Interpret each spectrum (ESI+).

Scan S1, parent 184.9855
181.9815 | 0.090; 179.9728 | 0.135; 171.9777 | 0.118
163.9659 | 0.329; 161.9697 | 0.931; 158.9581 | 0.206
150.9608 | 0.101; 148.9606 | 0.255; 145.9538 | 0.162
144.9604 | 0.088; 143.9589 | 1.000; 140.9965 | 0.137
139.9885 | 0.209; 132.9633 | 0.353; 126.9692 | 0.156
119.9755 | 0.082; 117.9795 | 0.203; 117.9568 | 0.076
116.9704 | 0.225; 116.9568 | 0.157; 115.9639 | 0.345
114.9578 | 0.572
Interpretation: Likely inorganic or metal-containing ion. Confidence 0.80. RT = 14.6 min

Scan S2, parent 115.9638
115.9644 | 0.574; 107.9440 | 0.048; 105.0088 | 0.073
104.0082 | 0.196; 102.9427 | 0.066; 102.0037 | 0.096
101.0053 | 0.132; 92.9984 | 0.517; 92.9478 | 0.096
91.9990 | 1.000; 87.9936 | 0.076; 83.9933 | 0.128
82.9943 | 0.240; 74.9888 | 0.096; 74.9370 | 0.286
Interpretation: Likely inorganic or metal-containing ion. A better scan would help confirm this. Confidence 0.78. RT = 14.7 min

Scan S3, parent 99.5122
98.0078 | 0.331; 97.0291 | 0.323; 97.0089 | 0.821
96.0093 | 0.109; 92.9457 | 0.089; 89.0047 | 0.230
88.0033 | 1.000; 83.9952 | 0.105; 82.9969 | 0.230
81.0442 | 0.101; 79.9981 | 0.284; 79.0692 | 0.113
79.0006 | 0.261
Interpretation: Formula: undetermined. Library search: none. RT = 14.7 min

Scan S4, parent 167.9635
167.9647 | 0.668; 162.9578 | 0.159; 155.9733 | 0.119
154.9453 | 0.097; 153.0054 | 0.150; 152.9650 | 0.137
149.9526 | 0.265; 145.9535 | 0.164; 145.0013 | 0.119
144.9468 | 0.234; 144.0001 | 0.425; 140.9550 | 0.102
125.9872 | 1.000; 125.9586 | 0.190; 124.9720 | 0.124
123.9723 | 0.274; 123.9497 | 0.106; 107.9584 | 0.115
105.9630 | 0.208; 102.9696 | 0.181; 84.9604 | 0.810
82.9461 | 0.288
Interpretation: Likely inorganic or metal-containing ion. Confidence 0.80. RT = 14.7 min

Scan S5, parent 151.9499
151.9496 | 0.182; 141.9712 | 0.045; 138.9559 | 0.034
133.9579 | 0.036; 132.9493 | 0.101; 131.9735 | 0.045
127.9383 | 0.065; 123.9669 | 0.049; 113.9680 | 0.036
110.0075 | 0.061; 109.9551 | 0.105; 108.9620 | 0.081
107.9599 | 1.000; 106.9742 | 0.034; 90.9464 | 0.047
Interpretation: Likely inorganic or metal-containing ion. Confidence 0.80. RT = 14.7 min

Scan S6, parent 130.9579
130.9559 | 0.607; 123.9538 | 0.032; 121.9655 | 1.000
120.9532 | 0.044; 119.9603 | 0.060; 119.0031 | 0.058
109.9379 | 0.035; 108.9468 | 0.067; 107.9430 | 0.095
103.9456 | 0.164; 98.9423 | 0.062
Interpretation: Likely inorganic or metal-containing ion. Confidence 0.80. RT = 14.7 min

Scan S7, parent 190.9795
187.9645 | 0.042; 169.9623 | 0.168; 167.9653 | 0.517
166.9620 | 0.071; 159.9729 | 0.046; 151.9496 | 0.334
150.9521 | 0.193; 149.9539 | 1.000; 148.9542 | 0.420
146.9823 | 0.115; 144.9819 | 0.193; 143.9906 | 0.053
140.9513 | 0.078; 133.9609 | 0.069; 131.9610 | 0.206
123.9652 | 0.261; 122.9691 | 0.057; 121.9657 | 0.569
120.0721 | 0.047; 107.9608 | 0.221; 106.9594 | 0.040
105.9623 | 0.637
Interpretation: Likely inorganic or metal-containing ion. Confidence 0.80. RT = 14.7 min

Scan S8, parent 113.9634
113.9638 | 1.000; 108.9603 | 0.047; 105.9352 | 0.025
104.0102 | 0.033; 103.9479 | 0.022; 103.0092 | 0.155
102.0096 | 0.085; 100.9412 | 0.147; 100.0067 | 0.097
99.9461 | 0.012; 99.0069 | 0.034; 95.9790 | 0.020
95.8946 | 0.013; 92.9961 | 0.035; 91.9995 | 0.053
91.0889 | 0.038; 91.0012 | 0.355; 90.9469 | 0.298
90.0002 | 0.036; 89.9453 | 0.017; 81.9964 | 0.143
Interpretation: Likely iron adduct ion: FeC2H4NO+. A better scan would help confirm this. Confidence 0.94. RT = 14.7 min

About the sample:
Organism: Citrus sinensis
Mass spectrometer: maXis 4G
Extract: ethanol
Strain: Valencia orange
Material: leaf
Data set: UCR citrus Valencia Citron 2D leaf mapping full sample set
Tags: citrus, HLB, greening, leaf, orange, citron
